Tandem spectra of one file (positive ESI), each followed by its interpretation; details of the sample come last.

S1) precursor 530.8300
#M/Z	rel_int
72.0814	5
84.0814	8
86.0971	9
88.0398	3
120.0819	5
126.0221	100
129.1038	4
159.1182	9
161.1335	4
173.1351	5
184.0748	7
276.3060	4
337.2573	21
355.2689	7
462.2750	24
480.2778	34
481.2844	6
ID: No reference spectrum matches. No confident formula. Fragments with one fitting formula: 159.1182 C12H15+, 120.0819 C8H10N+, 86.0971 C5H12N+, 84.0814 C5H10N+, 72.0814 C4H10N+. Eluted at 138 s.

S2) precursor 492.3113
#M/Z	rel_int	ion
60.0812	4	C3H10N+
86.0965	15	C5H12N+
104.1070	34	C5H14NO+
105.1116	2
125.0001	5	C2H6O4P+
184.0735	100	C5H15NO4P+
185.0770	6
492.3091	6	precursor
ID: A weak lead: LPC 16:2, C24H46NO7P, [M+H]+. (p = 0.66). Eluted at 185 s.

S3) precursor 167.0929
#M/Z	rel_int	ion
56.0499	3
59.0608	5	C2H7N2+
68.0502	2
70.0653	4
72.0810	6	C4H10N+
82.0660	3
83.0604	6	C4H7N2+
84.0808	7	C5H10N+
84.9597	33
85.0762	4
97.0759	4	C5H9N2+
98.0712	3
102.9702	9
109.0761	11	C6H9N2+
110.0716	3
111.0917	21	C6H11N2+
120.9808	4
122.0716	3
123.0932	3
124.0870	14	C6H10N3+
125.0823	100	C5H9N4+
126.0565	2
126.0677	5
126.0858	6
126.1040	4
143.9985	2
150.1046	10
167.0926	12	precursor
ID: C7H11N4O+; most likely C7H10N4O as [M+H]+. No structure assigned. (p = 0.72). Eluted at 171 s.
Candidates for C7H10N4O [M+H]+, with the chance of each: CC(=O)Nc1nnc(C)c(C)n1 (in silico) (0.07); CC(=O)Nc1nc(C)nc(C)n1 (in silico) (0.04); something else (0.89)

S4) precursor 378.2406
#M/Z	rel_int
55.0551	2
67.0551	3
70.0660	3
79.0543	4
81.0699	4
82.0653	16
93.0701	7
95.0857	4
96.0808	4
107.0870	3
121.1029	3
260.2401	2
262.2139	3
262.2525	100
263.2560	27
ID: Ion formula C18H37NO5P+; adduct and structure open. Eluted at 175 s.

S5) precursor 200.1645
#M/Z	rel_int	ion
55.9352	8
67.0545	13	C5H7+
69.0703	8	C5H9+
71.0499	6	C4H7O+
74.0967	16
81.0700	35	C6H9+
85.0648	19	C5H9O+
95.0855	30	C7H11+
114.0562	7
114.1278	100
115.9807	10
128.9509	34
131.9744	36
135.9455	12
146.9614	27
147.1167	17	C11H15+
149.9849	15
153.9576	8
155.9768	6
156.1384	14	C9H18NO+
158.9615	13
159.9693	11
160.1331	17	C8H18NO2+
165.1276	12	C11H17O+
176.9744	6
177.9585	6
177.9800	12
183.1403	6
ID: Tentative composition C11H22NO2+. (p = 0.88). Eluted at 142 s.

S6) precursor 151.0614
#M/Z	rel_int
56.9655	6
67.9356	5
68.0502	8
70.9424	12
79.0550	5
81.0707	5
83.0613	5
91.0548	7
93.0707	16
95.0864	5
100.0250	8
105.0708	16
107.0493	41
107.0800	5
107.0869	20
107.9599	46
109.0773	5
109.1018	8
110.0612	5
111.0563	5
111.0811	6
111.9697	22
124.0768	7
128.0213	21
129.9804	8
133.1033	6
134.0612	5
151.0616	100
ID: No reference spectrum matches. No confident formula. Fragments with one fitting formula: 83.0613 C4H7N2+, 81.0707 C6H9+, 68.0502 C4H6N+. Eluted at 140 s.

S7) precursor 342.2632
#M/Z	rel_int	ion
60.0812	11	C3H10N+
85.0285	100	C4H5O2+
86.0325	2
93.0706	2
107.0863	2
121.1026	3
144.1034	2
163.1508	6
181.1602	4	C12H21O+
240.2352	8
283.1946	8
284.1977	2
342.2637	41	precursor
ID: Tentative composition C19H36NO4+. (p = 0.80). Eluted at 168 s.

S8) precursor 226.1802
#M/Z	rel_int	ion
55.0552	16	C4H7+
57.0708	13	C4H9+
67.0549	11	C5H7+
69.0707	25	C5H9+
71.0863	11	C5H11+
81.0707	35	C6H9+
83.0856	36	C6H11+
84.9599	29
90.9775	12
95.0865	32	C7H11+
97.1022	23	C7H13+
107.0867	19	C8H11+
109.1024	12	C8H13+
113.9651	16
121.1028	15
128.9520	12
135.1185	13
143.9983	10
162.0074	41
163.1506	26
163.9426	29
180.1746	72	C12H22N+
181.1611	7
181.9535	18
184.2093	18
186.9590	16
204.0913	28
226.1803	100	precursor
ID: Ion formula C13H24NO2+; adduct and structure open. This scan alone may not settle the call. (p = 0.97). Eluted at 154 s.

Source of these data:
Source: Mus musculus
Mass spectrometer: Q-Exactive
Preparation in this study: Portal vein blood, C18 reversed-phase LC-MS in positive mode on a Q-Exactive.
Run details: medium: high-fat diet; treatment: air (control); latitude and longitude as deposited: 32.84 N, 117.26 W; method: C18 reversed-phase, positive mode, Q-Exactive; time: 8 weeks; material: portal vein blood; genotype: LDLR knockout
Study: Mouse Blood Metabolites
Accession: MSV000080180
